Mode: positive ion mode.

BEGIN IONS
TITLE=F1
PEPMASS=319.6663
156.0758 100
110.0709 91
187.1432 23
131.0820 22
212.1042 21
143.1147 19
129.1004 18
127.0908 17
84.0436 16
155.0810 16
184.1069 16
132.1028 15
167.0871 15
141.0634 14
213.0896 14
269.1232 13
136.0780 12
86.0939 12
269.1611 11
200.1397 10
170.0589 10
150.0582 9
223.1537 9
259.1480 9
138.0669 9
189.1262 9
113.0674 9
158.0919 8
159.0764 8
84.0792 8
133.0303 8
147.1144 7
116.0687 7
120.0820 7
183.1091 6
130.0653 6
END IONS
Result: Formula: undetermined. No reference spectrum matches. tR 2.5 min.

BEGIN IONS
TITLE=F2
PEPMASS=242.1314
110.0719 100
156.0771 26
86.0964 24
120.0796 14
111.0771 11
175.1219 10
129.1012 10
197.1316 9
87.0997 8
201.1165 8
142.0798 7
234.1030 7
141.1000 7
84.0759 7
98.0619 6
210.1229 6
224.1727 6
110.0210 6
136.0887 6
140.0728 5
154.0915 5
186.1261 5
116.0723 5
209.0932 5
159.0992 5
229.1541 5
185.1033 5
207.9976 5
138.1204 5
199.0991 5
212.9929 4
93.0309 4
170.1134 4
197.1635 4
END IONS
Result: By mass alone: 86.0964 C5H12N+. Commonly read as 86.0964 (leucine or isoleucine immonium), though other structures fit. Formula candidates: C11H20N3OS+, score 0.10. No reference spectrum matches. tR 2.1 min.

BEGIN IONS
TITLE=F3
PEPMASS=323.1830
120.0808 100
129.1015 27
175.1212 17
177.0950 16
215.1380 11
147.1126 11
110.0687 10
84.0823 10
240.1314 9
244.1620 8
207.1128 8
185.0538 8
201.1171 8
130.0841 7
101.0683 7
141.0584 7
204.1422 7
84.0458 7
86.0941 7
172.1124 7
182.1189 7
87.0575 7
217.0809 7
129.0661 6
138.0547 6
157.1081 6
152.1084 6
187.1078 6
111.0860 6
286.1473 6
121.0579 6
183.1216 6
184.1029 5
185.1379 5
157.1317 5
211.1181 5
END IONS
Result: By mass alone: 172.1124 C12H14N+, 120.0808 C8H10N+. Commonly read as 120.0808 (phenylalanine immonium), though other structures fit. Formula: undetermined. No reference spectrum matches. tR 2.4 min.

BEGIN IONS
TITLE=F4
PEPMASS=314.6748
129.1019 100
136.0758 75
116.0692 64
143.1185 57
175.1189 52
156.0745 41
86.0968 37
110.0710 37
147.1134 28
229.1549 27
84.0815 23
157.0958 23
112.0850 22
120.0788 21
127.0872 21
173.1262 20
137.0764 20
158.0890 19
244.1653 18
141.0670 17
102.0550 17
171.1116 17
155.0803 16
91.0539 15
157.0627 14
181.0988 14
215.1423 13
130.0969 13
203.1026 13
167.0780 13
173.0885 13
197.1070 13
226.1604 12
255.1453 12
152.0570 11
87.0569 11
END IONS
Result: By mass alone: 102.0550 C4H8NO2+, 91.0539 C7H7+, 86.0968 C5H12N+, 84.0815 C5H10N+. Commonly read as 91.0539 (benzyl or tropylium), 86.0968 (leucine or isoleucine immonium), 84.0815 (lysine or pipecolate immonium), though other structures fit. Formula: undetermined. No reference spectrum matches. tR 2.4 min.

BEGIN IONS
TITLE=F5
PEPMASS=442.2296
141.1023 100 C7H13N2O+
169.0977 74 C8H13N2O2+
116.0703 57 C5H10NO2+
187.1085 43 C8H15N2O3+
120.0806 38 C8H10N+
159.0755 31 C6H11N2O3+
173.1297 30
131.0826 26
136.0771 16
121.0851 15
170.0986 14
227.1028 14 C10H15N2O4+
183.1487 12 C10H19N2O+
284.1583 12 C13H22N3O4+
188.1087 12
226.1264 11
102.0346 10 C7H4N+
84.0436 10 C4H6NO+
217.1158 10
157.0943 10
86.0955 9 C5H12N+
122.0563 9
256.0940 9
145.0644 9 C10H9O+
256.1287 9 C11H18N3O4+
199.1039 9 C4H15N4O5+
153.1029 9 C8H13N2O+
183.0846 9
209.0938 9
244.0893 8
140.0774 8
195.0829 8
181.0954 8
226.0811 8 C9H12N3O4+
141.0677 7
182.1027 7
END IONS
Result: C19H32N5O7+; most likely C19H31N5O7 as [M+H]+. No structure assigned. A better scan would help confirm this. Confidence 0.82. tR 2.1 min.
Candidates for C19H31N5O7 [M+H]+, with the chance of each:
- 0.09 CC(N)C(=O)NC(CO)C(=O)N1CCCC1C(=O)NC(C)C(=O)N1CCCC1C(=O)O (in silico)
- 0.05 CC(NC(=O)C1CCCN1C(=O)C(C)NC(=O)C(N)CO)C(=O)N1CCCC1C(=O)O (in silico)
- 0.86 none of these

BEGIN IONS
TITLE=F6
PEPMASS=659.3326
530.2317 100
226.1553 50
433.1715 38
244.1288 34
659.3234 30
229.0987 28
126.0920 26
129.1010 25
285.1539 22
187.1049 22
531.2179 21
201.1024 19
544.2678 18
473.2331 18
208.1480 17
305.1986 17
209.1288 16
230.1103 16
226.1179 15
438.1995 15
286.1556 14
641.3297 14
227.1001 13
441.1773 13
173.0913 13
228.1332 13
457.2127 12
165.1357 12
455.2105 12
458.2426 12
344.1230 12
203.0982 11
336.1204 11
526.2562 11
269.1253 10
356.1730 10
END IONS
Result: By mass alone: 126.0920 C7H12NO+. Formula: undetermined. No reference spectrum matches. tR 2.5 min.

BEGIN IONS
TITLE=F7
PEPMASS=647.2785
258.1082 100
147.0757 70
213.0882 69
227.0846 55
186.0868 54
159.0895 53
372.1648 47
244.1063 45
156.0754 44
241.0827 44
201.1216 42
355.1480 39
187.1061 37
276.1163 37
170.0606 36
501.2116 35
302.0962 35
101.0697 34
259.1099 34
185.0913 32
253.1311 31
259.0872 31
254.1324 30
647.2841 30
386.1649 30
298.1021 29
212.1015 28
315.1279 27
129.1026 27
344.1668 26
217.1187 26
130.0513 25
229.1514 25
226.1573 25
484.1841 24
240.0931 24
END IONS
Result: By mass alone: 147.0757 C5H11N2O3+, 129.1026 C6H13N2O+, 101.0697 C4H9N2O+. Formula: undetermined. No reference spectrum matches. tR 2.7 min.

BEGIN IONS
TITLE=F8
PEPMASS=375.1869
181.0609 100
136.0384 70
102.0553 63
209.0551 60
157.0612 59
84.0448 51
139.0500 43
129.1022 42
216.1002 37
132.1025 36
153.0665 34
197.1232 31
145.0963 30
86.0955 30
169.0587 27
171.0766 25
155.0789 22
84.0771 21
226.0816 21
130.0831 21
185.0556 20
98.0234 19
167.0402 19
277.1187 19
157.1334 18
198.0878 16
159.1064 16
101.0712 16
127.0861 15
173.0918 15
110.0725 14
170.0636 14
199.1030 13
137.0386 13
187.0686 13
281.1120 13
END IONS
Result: By mass alone: 145.0963 C6H13N2O2+, 132.1025 C6H14NO2+, 102.0553 C4H8NO2+, 101.0712 C4H9N2O+, 98.0234 C4H4NO2+, 86.0955 C5H12N+, 84.0448 C4H6NO+. Commonly read as 86.0955 (leucine or isoleucine immonium), 84.0448 (glutamate or glutamine fragment), though other structures fit. Formula: undetermined. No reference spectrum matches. tR 2.1 min.

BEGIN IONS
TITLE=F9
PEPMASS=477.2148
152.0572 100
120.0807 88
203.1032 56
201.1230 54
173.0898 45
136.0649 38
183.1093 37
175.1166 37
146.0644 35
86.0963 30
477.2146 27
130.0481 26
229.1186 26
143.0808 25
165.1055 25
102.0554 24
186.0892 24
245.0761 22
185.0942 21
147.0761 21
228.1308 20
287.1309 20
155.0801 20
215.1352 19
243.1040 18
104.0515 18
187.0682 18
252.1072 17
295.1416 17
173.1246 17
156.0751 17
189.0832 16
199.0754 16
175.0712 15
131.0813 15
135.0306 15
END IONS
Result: By mass alone: 143.0808 C6H11N2O2+, 120.0807 C8H10N+, 102.0554 C4H8NO2+, 86.0963 C5H12N+. Commonly read as 120.0807 (phenylalanine immonium), 86.0963 (leucine or isoleucine immonium), though other structures fit. Formula: undetermined. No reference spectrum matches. tR 2.4 min.

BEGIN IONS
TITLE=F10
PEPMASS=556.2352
110.0713 100 C5H8N3+
195.0876 48 C8H11N4O2+
556.2322 16 C22H34N7O10+ precursor
425.1390 16 C16H21N6O8+
167.0918 9
111.0726 7
292.1016 7
310.1144 7
122.0715 7 C6H8N3+
194.1037 6 C8H12N5O+
245.1071 6
293.1066 5
247.1245 5
138.0581 5
398.1076 5
234.1049 4
239.0980 4 C6H15N4O6+
510.2310 4 C21H32N7O8+ loss of CH2O2
183.1142 4
407.1281 4 C16H19N6O7+
244.1248 4 C5H18N5O6+
196.0862 4 C12H10N3+
END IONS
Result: C22H34N7O10+; most likely C22H33N7O10 as [M+H]+. No structure assigned. A better scan would help confirm this. Confidence 0.87. tR 1.8 min.
Candidates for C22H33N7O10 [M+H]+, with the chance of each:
- 0.07 CC(C)CC(NC(=O)C(CC(=O)O)NC(=O)C(CC(=O)O)NC(=O)CNC(=O)C(N)Cc1cnc[nH]1)C(=O)O (in silico)
- 0.05 CCC(C)C(NC(=O)C(CC(=O)O)NC(=O)C(CC(=O)O)NC(=O)CNC(=O)C(N)Cc1cnc[nH]1)C(=O)O (in silico)
- 0.88 none of these

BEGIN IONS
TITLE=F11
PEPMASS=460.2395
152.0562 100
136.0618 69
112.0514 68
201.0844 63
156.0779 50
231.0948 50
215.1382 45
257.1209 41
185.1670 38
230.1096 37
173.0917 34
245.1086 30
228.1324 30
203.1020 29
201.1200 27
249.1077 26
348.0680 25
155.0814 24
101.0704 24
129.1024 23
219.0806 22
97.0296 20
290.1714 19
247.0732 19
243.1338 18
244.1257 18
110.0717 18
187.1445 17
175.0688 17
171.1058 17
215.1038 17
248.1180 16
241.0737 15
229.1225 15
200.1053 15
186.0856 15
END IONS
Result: By mass alone: 101.0704 C4H9N2O+. Formula: undetermined. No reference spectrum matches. tR 2.4 min.

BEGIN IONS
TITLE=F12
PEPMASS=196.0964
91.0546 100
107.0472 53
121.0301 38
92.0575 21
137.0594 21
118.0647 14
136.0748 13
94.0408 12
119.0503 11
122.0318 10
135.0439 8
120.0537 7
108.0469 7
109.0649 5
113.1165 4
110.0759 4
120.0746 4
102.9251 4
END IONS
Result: Losses from the precursor: C2H4O2 to 136.0748. By mass alone: 118.0647 C8H8N+, 91.0546 C7H7+. Commonly read as 91.0546 (benzyl or tropylium), though other structures fit. Formula: undetermined. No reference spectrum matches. tR 1.7 min.

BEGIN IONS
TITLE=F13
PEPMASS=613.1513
136.0606 100
348.0668 60
188.0675 25
97.0279 25 C5H5O2+
232.0797 24
152.0577 22
462.0929 18
156.0748 15
150.0761 11
146.0591 11
205.0956 10
229.1146 10
249.1191 10
84.0440 10 C4H6NO+
201.1196 9
261.0836 9
349.0690 9
218.0909 8
116.0718 8
246.1225 8
227.1058 7
203.1383 7 C9H19N2O3+
242.1134 7
173.0823 7
230.1098 7
301.1241 7
287.1346 7
452.1511 7
180.1083 7
227.0657 7
142.0628 7 C3H13NO3P+
189.0694 7
214.1566 7
463.1039 7
463.1469 7
603.3193 7
END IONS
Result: Tentatively Nc1nc2c(ncn2C2OC(CO)C(O)C2OP(=O)(O)OCC2OC(n3cnc4c(N)ncnc43)C(O)C2O)c(=O)[nH]1 or a related isomer (C20H25N10O11P, [M+H]+). Likely class: Purine nucleotides. Confidence 0.50. tR 2.2 min.
Candidates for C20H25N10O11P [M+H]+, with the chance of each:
- 0.19 Nc1nc2c(ncn2C2OC(COP(=O)(O)OC3C(CO)OC(n4cnc5c(N)ncnc54)C3O)C(O)C2O)c(=O)[nH]1
- 0.16 Nc1nc2c(ncn2C2OC(CO)C(OP(=O)(O)OCC3OC(n4cnc5c(N)ncnc54)C(O)C3O)C2O)c(=O)[nH]1
- 0.12 Nc1nc2c(ncn2C2OC(CO)C(O)C2OP(=O)(O)OCC2OC(n3cnc4c(N)ncnc43)C(O)C2O)c(=O)[nH]1
- 0.05 COC1OC(n2cnc3c(=O)[nH]c(N)nc32)C(O)C1OP(=O)(O)OCC1OC(n2cnc3c(N)ncnc32)C(O)C1O
- 0.04 COC1OC(n2cnc3c(N)ncnc32)C(O)C1OP(=O)(O)OCC1OC(n2cnc3c(=O)[nH]c(N)nc32)C(O)C1O
- 0.44 none of these

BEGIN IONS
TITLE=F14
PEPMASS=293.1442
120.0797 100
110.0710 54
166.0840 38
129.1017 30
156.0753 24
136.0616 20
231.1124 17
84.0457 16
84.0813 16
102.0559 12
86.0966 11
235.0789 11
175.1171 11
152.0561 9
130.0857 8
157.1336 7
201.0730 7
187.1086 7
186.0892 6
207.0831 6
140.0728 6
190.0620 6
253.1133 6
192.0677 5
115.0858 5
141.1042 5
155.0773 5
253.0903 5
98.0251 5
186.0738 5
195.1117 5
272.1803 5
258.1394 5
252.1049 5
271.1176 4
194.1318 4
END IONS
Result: By mass alone: 115.0858 C5H11N2O+, 86.0966 C5H12N+, 84.0813 C5H10N+. Commonly read as 84.0813 (lysine or pipecolate immonium), though other structures fit. Formula candidates: C10H21N4O6+, score 0.12. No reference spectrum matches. tR 2.4 min.

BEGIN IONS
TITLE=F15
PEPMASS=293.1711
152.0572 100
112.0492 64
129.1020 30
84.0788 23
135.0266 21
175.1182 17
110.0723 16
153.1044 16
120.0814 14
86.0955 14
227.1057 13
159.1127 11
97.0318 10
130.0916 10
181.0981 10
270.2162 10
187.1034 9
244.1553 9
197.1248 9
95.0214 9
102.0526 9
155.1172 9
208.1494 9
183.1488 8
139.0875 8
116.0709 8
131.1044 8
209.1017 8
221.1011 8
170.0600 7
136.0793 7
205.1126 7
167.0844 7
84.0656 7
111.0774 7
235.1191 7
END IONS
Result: By mass alone: 139.0875 C7H11N2O+, 120.0814 C8H10N+, 116.0709 C5H10NO2+, 112.0492 C4H6N3O+, 86.0955 C5H12N+. Formula: undetermined. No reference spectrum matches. tR 1.9 min.

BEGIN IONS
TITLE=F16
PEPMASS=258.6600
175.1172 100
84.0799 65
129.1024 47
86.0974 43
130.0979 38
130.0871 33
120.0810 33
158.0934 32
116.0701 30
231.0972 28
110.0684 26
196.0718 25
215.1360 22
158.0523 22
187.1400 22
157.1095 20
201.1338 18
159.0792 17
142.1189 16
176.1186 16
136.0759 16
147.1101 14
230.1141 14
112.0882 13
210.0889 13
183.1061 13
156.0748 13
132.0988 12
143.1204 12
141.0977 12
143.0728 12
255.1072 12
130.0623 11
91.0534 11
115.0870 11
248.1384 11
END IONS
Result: Formula: undetermined. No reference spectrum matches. tR 2.5 min.

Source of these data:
Organism or sample type: Mus musculus
Mass spectrometer: maXis
Preparation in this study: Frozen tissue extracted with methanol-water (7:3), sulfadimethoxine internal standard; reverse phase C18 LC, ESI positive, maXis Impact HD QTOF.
Extract: methanol-water (7:3)
Material: duodenum
Treatment: gavage of phenylalanocholic, leucocholic and tyrosocholic acid mix
Health: healthy
Method: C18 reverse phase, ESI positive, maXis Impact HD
Background: antibiotic treated (ampicillin, vancomycin, neomycin, metronidazole)
Project: Antibiotic Mice All Tissue
